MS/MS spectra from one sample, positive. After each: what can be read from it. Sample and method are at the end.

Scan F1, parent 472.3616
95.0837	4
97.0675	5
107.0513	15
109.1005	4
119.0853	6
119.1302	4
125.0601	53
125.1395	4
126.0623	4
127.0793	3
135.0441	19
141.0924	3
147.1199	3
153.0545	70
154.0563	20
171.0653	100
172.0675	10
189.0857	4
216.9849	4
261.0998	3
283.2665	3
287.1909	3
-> Ion C26H50NO6+, likely [M+NH4]+ of C26H46O6; structure open. Retention time: 577 s.
Assigned peaks: 109.1005 C8H13+; 119.0853 C9H11+; 125.0601 C7H9O2+; 135.0441 C8H7O2+; 153.0545 C8H9O3+; 171.0653 C8H11O4+

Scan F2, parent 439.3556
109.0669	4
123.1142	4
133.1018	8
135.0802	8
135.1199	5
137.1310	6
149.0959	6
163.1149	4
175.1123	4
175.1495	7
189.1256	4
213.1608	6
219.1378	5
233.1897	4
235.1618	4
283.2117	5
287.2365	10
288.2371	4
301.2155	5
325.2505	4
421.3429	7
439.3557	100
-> The ion is C30H47O2+. Retention time: 578 s.

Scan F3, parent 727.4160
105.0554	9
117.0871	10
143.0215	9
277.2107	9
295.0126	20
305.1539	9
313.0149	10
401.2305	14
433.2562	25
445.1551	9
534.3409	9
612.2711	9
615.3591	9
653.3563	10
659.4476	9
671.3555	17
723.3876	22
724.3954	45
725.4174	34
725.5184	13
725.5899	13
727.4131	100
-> Neutral losses: C4H8 to 671.3555. Formula: undetermined. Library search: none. Retention time: 579 s.

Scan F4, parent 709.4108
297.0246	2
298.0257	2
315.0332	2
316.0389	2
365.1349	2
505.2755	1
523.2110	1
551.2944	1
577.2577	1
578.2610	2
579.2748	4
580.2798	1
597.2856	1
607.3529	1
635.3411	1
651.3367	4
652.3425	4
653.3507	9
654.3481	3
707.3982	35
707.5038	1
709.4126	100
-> Neutral losses: C4H8 to 653.3507. Tentative formulas, best first: C36H62NaO12+ 0.22. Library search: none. Retention time: 580 s.

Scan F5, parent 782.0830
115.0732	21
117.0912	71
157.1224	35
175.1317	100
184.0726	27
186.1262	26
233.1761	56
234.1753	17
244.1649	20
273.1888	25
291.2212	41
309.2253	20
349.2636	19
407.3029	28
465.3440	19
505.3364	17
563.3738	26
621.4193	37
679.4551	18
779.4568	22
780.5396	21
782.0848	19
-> Low-mass fragments fit 157.1224 C9H17O2+, 117.0912 C6H13O2+. Formula: undetermined. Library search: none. Retention time: 580 s.

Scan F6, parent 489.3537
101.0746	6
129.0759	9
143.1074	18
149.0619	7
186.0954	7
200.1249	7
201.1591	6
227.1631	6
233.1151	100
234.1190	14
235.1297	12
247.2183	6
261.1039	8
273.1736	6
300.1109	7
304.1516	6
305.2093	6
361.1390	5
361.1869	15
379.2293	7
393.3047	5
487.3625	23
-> Ion C28H50NaO5+, likely [M+Na]+ of C28H50O5; structure open. This scan alone may not settle the call. Retention time: 585 s.
Assigned peaks: 227.1631 C13H23O3+; 233.1151 C12H18NaO3+; 235.1297 C12H20NaO3+

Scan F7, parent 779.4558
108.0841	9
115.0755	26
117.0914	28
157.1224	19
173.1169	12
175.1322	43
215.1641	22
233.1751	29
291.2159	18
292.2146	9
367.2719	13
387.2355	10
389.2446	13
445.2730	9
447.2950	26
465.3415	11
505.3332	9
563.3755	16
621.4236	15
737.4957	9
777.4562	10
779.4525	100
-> Low-mass fragments fit 173.1169 C9H17O3+, 157.1224 C9H17O2+, 117.0914 C6H13O2+, 115.0755 C6H11O2+. Formula: undetermined. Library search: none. Retention time: 586 s.

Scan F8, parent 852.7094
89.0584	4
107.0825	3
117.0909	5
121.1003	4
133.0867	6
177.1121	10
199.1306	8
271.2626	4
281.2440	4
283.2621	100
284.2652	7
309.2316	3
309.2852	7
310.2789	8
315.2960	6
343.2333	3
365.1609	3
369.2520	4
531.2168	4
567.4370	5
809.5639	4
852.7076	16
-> Best ion formula, uncertain: C54H94NO6+. Retention time: 586 s.
Assigned peaks: 117.0909 C6H13O2+; 271.2626 C17H35O2+; 283.2621 C18H35O2+; 567.4370 C37H59O4+; 852.7076 precursor

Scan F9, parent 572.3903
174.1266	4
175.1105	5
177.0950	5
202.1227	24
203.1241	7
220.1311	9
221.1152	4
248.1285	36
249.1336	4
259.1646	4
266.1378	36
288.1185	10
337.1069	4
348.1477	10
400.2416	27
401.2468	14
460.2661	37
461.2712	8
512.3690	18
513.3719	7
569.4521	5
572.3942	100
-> Neutral losses: C2H4O2 to 512.3690. Low-mass fragments fit 174.1266 C12H16N+. Formula: undetermined. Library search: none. Retention time: 587 s.

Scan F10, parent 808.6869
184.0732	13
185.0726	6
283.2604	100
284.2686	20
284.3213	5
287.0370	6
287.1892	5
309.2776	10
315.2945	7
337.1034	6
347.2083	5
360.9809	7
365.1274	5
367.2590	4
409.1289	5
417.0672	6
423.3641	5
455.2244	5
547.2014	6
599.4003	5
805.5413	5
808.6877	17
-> Best ion formula, uncertain: C45H94NO10+. This scan alone may not settle the call. Retention time: 587 s.

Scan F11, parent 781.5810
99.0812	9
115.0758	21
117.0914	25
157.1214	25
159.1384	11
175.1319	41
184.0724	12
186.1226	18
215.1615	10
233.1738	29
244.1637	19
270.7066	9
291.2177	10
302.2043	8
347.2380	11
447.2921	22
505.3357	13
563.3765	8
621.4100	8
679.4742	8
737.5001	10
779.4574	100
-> Low-mass fragments fit 117.0914 C6H13O2+, 115.0758 C6H11O2+. Formula: undetermined. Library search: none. Retention time: 588 s.

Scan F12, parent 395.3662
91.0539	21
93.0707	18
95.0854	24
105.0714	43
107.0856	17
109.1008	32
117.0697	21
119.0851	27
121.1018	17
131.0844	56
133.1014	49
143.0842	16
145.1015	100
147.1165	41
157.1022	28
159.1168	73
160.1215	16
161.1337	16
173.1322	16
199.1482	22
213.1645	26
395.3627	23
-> Best ion formula, uncertain: C29H47+. Likely class: Steroids and steroid derivatives. Retention time: 592 s.
Assigned peaks: 91.0539 C7H7+; 95.0854 C7H11+; 107.0856 C8H11+; 109.1008 C8H13+; 117.0697 C9H9+; 119.0851 C9H11+; 121.1018 C9H13+; 131.0844 C10H11+; 133.1014 C10H13+; 143.0842 C11H11+; 145.1015 C11H13+; 147.1165 C11H15+; 159.1168 C12H15+; 173.1322 C13H17+; 199.1482 C15H19+; 395.3627 precursor
Ranked candidates: Ikshusterol, CCC(CCC(C)C1CCC2C3C(O)C=C4CC(O)CCC4(C)C3CCC12C)C(C)C as [M+H-2H2O]+ 0.19; Stigmast-4-ene-3,6-diol, CCC(CCC(C)C1CCC2C3CC(O)C4=CC(O)CCC4(C)C3CCC12C)C(C)C as [M+H-2H2O]+ 0.04; CCC(CCC(C)C1CCC2C3C=CC4=CC=CCC4(C)C3CCC12C)C(C)C as [M+H]+ 0.04; none of these 0.73

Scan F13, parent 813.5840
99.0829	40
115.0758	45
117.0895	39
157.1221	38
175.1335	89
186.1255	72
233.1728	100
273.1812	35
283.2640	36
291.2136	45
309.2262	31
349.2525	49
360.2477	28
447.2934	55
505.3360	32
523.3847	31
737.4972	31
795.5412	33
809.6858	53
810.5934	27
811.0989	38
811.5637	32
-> Low-mass fragments fit 157.1221 C9H17O2+, 115.0758 C6H11O2+. Formula: undetermined. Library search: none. Retention time: 593 s.

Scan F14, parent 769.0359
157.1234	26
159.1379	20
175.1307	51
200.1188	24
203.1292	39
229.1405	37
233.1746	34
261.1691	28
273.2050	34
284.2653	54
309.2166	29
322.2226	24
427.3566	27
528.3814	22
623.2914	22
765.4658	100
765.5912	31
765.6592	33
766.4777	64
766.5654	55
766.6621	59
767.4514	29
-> Low-mass fragments fit 159.1379 C9H19O2+. Formula: undetermined. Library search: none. Retention time: 593 s.

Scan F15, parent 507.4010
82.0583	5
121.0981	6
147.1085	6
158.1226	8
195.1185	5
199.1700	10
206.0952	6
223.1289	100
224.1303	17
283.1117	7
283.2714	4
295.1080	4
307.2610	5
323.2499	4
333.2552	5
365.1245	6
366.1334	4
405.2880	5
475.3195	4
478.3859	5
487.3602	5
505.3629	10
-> Ion C29H56NaO5+, likely [M+Na]+ of C29H56O5; structure open. This scan alone may not settle the call. Retention time: 596 s.
Assigned peaks: 223.1289 C11H20NaO3+

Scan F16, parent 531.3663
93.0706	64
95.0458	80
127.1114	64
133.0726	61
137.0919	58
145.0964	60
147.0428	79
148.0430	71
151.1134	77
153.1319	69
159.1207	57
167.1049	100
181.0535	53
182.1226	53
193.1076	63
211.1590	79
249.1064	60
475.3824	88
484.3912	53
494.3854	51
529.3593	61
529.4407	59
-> Best ion formula, uncertain: C30H52NaO6+. This scan alone may not settle the call. Some main peaks are unassigned, so the spectrum may be mixed. Retention time: 596 s.

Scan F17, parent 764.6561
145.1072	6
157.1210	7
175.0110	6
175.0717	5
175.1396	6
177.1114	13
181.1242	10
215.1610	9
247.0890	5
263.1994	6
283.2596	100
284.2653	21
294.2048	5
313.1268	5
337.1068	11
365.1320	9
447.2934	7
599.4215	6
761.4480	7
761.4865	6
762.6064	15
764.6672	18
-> Best ion formula, uncertain: C43H90NO9+. This scan alone may not settle the call. Some main peaks are unassigned, so the spectrum may be mixed. Retention time: 597 s.

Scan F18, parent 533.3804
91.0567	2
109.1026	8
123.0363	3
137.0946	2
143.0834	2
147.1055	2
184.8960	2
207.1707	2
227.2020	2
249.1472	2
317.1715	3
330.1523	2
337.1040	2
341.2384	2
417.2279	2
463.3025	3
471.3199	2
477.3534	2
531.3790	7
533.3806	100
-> Best ion formula, uncertain: C30H54NaO6+. This ion alone may not settle the call. Retention time: 598 s.

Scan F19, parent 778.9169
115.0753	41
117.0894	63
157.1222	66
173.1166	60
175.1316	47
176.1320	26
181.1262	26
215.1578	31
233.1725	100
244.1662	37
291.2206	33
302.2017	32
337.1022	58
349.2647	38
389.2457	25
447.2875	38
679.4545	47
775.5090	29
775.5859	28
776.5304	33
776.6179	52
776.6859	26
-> Low-mass fragments fit 157.1222 C9H17O2+, 115.0753 C6H11O2+. Formula: undetermined. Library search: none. Retention time: 600 s.

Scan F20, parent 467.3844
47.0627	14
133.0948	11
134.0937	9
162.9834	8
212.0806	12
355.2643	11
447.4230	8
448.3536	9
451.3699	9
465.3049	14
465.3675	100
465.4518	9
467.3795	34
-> Best ion formula, uncertain: C30H52NaO2+. This scan alone may not settle the call. Retention time: 604 s.

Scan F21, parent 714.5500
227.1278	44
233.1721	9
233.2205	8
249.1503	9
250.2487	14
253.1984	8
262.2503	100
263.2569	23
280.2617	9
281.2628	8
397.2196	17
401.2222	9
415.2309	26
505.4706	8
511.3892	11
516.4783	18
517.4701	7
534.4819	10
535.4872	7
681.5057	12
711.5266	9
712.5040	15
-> The ion is C40H76NO9+. This scan alone may not settle the call. Retention time: 604 s.

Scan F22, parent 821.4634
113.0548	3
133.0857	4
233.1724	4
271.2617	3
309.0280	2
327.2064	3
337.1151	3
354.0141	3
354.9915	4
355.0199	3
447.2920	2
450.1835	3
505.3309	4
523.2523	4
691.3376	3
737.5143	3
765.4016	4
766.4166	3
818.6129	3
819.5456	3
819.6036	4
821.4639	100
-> Best ion formula, uncertain: C42H70NaO14+. This scan alone may not settle the call. Retention time: 605 s.

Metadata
Sample origin: Homo sapiens
Mass spectrometer: maXis
Study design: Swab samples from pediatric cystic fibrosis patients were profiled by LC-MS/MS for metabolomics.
Method: maXis LC-MS/MS
Clinical group: pediatric cystic fibrosis
Project: Pediatric CF samples
